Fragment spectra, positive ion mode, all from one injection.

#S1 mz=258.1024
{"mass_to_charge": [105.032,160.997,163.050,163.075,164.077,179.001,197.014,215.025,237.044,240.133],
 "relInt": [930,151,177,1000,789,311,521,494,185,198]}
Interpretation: Reads as calcium adduct ion (CaC10H20NO4+). RT = 4.0 min

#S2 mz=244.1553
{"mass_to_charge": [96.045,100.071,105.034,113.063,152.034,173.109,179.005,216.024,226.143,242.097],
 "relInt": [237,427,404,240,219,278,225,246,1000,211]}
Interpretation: Tentative composition C12H22NO4+. RT = 4.0 min

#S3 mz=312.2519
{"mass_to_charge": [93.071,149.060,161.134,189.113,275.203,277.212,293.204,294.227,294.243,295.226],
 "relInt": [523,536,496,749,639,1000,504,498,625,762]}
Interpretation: Tentative composition C18H34NO3+. RT = 4.1 min

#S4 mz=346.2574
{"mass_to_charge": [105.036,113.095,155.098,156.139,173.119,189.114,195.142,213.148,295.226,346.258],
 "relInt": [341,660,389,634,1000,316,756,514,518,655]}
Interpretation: Composition C18H36NO5+; not identified further. A better scan would help confirm this. RT = 4.1 min

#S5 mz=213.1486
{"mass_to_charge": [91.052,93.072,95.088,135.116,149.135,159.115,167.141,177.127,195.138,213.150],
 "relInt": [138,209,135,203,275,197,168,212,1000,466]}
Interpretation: Likely formula C12H20O3 ([M+H]+, ion C12H21O3+). A better scan would help confirm this. RT = 4.2 min.
Peaks: 135.116: C10H15+ | 167.141: C11H19O+ | 177.127: C12H17O+ | 195.138: C12H19O2+ | 213.150: precursor

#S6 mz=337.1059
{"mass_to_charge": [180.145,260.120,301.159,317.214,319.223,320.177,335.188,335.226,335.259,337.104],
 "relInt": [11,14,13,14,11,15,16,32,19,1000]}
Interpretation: Tentative composition C18H18NaO5+. Another ion of the same compound would help confirm this. RT = 4.2 min

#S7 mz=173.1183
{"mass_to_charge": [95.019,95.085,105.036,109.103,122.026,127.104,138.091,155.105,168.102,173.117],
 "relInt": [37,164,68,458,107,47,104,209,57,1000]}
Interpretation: Composition C9H17O3+; not identified further. A better scan would help confirm this. RT = 4.2 min

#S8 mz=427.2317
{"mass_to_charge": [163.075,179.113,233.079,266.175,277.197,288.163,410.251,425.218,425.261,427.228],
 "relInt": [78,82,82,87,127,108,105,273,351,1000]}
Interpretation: Tentative composition C20H36NaO8+. Another ion of the same compound would help confirm this. RT = 4.2 min

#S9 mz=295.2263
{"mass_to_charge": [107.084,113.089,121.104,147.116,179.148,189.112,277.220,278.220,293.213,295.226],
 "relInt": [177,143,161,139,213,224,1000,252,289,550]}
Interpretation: Composition C18H31O3+; not identified further. RT = 4.2 min

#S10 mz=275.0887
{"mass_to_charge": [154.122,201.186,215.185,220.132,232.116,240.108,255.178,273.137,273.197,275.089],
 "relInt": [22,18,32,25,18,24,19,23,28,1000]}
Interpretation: Composition C13H16NaO5+; not identified further. Another ion of the same compound would help confirm this. RT = 4.2 min

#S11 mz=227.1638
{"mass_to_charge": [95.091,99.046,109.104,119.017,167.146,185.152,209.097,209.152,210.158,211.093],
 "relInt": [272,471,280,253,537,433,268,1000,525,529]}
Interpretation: Neutral losses: C2H2O to 185.152. Fragments with one fitting formula: 99.046 C5H7O2+. RT = 4.2 min

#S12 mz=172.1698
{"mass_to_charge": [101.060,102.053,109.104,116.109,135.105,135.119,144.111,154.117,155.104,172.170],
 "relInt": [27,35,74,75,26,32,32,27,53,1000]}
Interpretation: Composition C10H22NO+; not identified further. A better scan would help confirm this. RT = 4.3 min

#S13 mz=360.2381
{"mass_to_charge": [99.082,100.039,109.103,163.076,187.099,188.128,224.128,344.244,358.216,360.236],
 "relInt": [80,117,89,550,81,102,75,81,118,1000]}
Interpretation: Fragments with one fitting formula: 109.103 C8H13+, 99.082 C6H11O+. RT = 4.3 min

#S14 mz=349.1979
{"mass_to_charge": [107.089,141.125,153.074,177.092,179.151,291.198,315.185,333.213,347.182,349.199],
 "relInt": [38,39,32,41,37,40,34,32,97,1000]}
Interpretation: Tentative composition C18H30NaO5+. Another ion of the same compound would help confirm this. RT = 4.3 min

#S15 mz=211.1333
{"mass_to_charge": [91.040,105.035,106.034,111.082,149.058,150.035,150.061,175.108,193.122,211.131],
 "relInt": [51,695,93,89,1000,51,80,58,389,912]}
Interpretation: Likely formula C12H18O3 ([M+H]+, ion C12H19O3+). A better scan would help confirm this. RT = 4.4 min.
Peaks: 91.040: C3H7O3+ | 111.082: C7H11O+ | 149.058: C9H9O2+ | 193.122: C12H17O2+ | 211.131: precursor

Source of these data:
Organism or sample type: Homo sapiens
Instrument: maXis
Method: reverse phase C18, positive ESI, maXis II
Material: skin swab
Clinical group: deceased
Extract: 80% methanol
Treatment: decomposition of donor body outdoors
Project: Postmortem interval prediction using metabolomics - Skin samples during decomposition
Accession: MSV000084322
